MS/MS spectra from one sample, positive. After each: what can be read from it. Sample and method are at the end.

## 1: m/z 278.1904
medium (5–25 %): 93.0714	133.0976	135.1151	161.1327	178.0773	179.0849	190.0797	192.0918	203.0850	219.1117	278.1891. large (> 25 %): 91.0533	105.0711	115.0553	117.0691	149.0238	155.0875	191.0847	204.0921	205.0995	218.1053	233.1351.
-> Composition C20H24N+; not identified further. RT 8.0 min.

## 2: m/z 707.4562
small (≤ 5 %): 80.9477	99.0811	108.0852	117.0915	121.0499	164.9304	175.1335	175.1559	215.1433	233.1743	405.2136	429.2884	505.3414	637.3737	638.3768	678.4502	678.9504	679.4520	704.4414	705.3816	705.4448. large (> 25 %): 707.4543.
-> Fragments with one fitting formula: 117.0915 C6H13O2+, 99.0811 C6H11O+. RT 8.1 min.

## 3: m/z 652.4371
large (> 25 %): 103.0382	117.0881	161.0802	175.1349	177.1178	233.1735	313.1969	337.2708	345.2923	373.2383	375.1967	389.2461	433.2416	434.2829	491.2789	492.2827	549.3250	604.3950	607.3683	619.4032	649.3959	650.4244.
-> Fragments with one fitting formula: 103.0382 C4H7O3+. RT 8.2 min.

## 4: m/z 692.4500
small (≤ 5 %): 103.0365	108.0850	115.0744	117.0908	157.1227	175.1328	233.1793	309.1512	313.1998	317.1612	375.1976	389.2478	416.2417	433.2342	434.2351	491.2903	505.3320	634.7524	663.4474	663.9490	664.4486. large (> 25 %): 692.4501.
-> Fragments with one fitting formula: 157.1227 C9H17O2+. RT 8.3 min.

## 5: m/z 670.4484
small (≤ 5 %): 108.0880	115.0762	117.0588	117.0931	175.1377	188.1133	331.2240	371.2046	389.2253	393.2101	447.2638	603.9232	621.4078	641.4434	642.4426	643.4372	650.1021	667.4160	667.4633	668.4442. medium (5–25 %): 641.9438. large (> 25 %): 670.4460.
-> Precursor loses HCN to 643.4372. Fragments with one fitting formula: 115.0762 C6H11O2+. RT 8.4 min.

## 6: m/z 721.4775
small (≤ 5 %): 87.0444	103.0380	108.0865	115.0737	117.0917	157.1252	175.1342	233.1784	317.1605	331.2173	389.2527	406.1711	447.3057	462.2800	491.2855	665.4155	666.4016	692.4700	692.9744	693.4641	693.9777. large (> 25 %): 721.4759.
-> Precursor loses C4H8 to 665.4155. Fragments with one fitting formula: 117.0917 C6H13O2+, 103.0380 C4H7O3+, 87.0444 C4H7O2+. RT 8.5 min.

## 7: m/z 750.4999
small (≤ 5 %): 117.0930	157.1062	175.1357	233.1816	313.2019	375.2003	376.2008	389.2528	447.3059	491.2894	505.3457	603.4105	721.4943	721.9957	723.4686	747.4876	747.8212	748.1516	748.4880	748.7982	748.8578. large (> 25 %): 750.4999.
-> Not annotated. RT 8.7 min.

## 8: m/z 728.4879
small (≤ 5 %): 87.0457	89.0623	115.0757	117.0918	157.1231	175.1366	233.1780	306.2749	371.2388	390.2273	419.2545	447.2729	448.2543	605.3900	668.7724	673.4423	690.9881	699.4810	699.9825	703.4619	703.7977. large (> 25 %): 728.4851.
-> Fragments with one fitting formula: 157.1231 C9H17O2+, 117.0918 C6H13O2+, 115.0757 C6H11O2+. RT 8.8 min.

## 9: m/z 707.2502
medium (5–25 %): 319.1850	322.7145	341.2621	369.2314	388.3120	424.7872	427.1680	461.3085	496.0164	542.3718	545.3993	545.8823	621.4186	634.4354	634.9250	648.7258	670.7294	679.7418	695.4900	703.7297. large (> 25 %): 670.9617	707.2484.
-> Best ion formula, uncertain: C32H44NaO16+. RT 11.9 min.

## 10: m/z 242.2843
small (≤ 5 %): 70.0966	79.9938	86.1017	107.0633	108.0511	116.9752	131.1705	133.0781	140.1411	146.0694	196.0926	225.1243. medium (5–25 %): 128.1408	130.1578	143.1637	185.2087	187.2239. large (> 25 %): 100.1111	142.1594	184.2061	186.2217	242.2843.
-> Composition C16H36N+; not identified further. Class: Organonitrogen compounds. A better scan would help confirm this. RT 14.0 min.
Assigned peaks: 100.1111 C6H14N+ loss of C10H22 | 130.1578 C8H20N+ loss of C8H16 | 142.1594 C9H20N+ loss of C7H16 | 184.2061 C12H26N+ loss of C4H10 | 186.2217 C12H28N+ loss of C4H8 | 242.2843 C16H36N+ precursor

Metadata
Organism: Mus musculus
MS platform: maXis
Time: day of treatment: d7
Treatment: 6SL in drinking water
Material: feces
Method: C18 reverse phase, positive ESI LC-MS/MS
Treatment stage: Treatment
Keywords: Metabolomics
